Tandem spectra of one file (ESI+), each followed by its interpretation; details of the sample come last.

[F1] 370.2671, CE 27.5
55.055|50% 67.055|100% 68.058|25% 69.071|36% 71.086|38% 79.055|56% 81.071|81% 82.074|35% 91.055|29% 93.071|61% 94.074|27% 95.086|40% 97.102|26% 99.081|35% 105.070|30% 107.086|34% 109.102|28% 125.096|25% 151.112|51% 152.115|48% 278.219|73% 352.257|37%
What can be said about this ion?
Mass differences fit H2O to 352.257. Small ions: 151.112 C10H15O+, 125.096 C8H13O+, 109.102 C8H13+, 107.086 C8H11+, 105.070 C8H9+, 99.081 C6H11O+, 97.102 C7H13+, 95.086 C7H11+, 91.055 C7H7+.

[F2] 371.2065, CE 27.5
67.055|8%[C5H7+] 69.034|8%[C4H5O+] 79.055|9%[C6H7+] 81.071|15%[C6H9+] 83.086|8%[C6H11+] 85.029|13%[C4H5O2+] 91.054|20%[C7H7+] 93.070|27%[C7H9+] 95.086|8%[C7H11+] 105.070|9%[C8H9+] 107.086|8%[C8H11+] 109.065|11%[C7H9O+] 119.086|26%[C9H11+] 121.102|9%[C9H13+] 147.080|10%[C10H11O+] 149.096|100%[C10H13O+] 167.070|11%[C9H11O3+] 167.143|9%[C11H19O+] 177.055|9%[C10H9O3+] 181.049|11%[C9H9O4+] 191.143|11%[C13H19O+] 209.154|29%[C13H21O2+]
Best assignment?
Best ion formula, uncertain: C19H31O7+. Confidence 0.87.

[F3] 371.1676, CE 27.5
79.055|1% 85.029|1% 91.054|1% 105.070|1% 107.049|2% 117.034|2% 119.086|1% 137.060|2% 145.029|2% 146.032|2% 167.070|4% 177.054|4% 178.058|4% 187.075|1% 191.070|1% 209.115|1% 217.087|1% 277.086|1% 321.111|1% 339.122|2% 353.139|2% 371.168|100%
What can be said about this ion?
Mass differences fit C6H10O5 to 209.115. Small ions: 137.060 C8H9O2+, 119.086 C9H11+, 107.049 C7H7O+, 105.070 C8H9+, 91.054 C7H7+.

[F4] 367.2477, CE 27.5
55.019|18%[C3H3O+] 55.055|46%[C4H7+] 57.034|22%[C3H5O+] 67.055|69%[C5H7+] 69.071|40%[C5H9+] 71.086|28%[C5H11+] 79.055|50%[C6H7+] 81.071|82%[C6H9+] 91.055|47%[C7H7+] 93.070|49%[C7H9+] 95.050|23%[C6H7O+] 95.086|40%[C7H11+] 105.070|46%[C8H9+] 107.086|32%[C8H11+] 109.102|38%[C8H13+] 119.086|20%[C9H11+] 121.101|17%[C9H13+] 133.101|34%[C10H13+] 151.112|17%[C10H15O+] 275.200|56%[C18H27O2+ (loss of C3H8O3)] 293.211|100%[C18H29O3+ (loss of C3H6O2)] 367.248|57%[C21H35O5+ precursor]
Annotation?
Best ion formula, uncertain: C21H35O5+. Confidence 0.80.

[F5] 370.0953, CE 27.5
89.039|10%[C7H5+] 91.055|4% 117.034|27%[C8H5O+] 134.036|2% 135.044|2% 145.028|58%[C9H5O2+] 149.060|10%[C9H9O2+] 177.055|100%[C10H9O3+]
What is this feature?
Best ion formula, uncertain: C16H20NO7S+. Confidence 0.58.

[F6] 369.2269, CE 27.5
55.019|6%[C3H3O+] 55.055|7%[C4H7+] 67.055|7%[C5H7+] 69.071|5%[C5H9+] 79.055|8%[C6H7+] 81.071|31%[C6H9+] 93.070|6%[C7H9+] 95.086|7%[C7H11+] 107.086|6%[C8H11+] 109.065|12%[C7H9O+] 111.044|18%[C6H7O2+] 119.086|5%[C9H11+] 125.060|7%[C7H9O2+] 137.060|100%[C8H9O2+] 147.117|5%[C11H15+] 161.096|6%[C11H13O+] 175.112|5%[C12H15O+] 203.180|7%[C15H23+] 231.174|9%[C16H23O+] 249.185|12%[C16H25O2+] 277.180|52%[C17H25O3+ (loss of C3H8O3)] 295.190|12%[C17H27O4+ (loss of C3H6O2)]
What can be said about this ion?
C20H33O6+; most likely C20H32O6 as [M+H]+. No structure assigned. Confidence 0.82.

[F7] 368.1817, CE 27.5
70.066|5%[C4H8N+] 72.082|8%[C4H10N+] 79.055|4% 84.081|7%[C5H10N+] 91.055|6%[C7H7+] 105.070|9%[C8H9+] 110.072|5%[C5H8N3+] 110.084|6% 119.049|3% 133.065|4% 145.065|4% 147.044|6%[C9H7O2+] 159.113|6%[C7H15N2O2+] 181.098|4%[C9H13N2O2+] 206.082|3% 207.114|3% 261.160|8%[C15H21N2O2+] 263.175|4%[C15H23N2O2+] 289.155|7%[C16H21N2O3+ (loss of CH5NO3)] 307.165|100%[C16H23N2O4+ (loss of CH3NO2)] 325.176|4% 368.182|83%[C17H26N3O6+ precursor]
What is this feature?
Best ion formula, uncertain: C17H26N3O6+. Confidence 0.61.

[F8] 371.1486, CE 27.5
79.055|8%[C6H7+] 86.097|8% 91.055|11%[C7H7+] 95.050|13%[C6H7O+] 100.113|11% 105.070|10%[C8H9+] 107.050|14%[C7H7O+] 123.044|12%[C7H7O2+] 129.070|9%[C10H9+] 137.060|8%[C8H9O2+] 151.039|10%[C8H7O3+] 167.070|100%[C9H11O3+] 175.075|39%[C11H11O2+] 187.075|18%[C12H11O2+] 191.070|11%[C11H11O3+] 199.076|8%[C13H11O2+] 249.091|8%[C17H13O2+] 309.112|9%[C19H17O4+ (loss of C2H6O2)] 321.113|8%[C20H17O4+ (loss of CH6O2)] 341.138|9%[C20H21O5+ (loss of CH2O)] 353.144|9% 371.150|10%[C21H23O6+ precursor]
Which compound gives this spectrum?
Tentatively Simulanol, COc1cc(C2Oc3c(OC)cc(C=CCO)cc3C2CO)cc(OC)c1O or a related isomer (C21H24O7, [M+H-H2O]+). Confidence 0.51.
Chance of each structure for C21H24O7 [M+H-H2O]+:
- Simulanol, COc1cc(C2Oc3c(OC)cc(C=CCO)cc3C2CO)cc(OC)c1O: 38%
- none of these: 62%

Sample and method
Study organism: Albizia julibrissin
Mass spectrometer: Q Exactive
Dataset: Reference metabolome of Albizia julibrissin, several tissues, redundant spectra removed
